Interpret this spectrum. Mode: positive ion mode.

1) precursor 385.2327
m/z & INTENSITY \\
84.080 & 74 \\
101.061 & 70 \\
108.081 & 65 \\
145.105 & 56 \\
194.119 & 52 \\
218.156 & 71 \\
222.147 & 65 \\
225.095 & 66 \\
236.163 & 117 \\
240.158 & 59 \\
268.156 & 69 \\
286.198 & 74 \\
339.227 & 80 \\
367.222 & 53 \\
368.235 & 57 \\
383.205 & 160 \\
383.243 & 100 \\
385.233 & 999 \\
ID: Neutral losses: H2O to 367.222, CH2O2 to 339.227. Fragments with one fitting formula: 108.081 C7H10N+, 101.061 C5H9O2+, 84.080 C5H10N+. Possible markers: 84.080 (lysine or pipecolate immonium). No formula scored well. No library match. Eluted at 3.5 min.

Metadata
Species: Ceratotherium simum simum
MS platform: maXis
Preparation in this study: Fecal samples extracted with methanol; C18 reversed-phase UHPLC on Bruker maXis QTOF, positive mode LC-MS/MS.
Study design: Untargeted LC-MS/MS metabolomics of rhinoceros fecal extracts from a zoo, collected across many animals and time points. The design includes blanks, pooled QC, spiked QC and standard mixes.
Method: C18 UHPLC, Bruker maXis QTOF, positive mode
Material: feces
Extract: methanol
Data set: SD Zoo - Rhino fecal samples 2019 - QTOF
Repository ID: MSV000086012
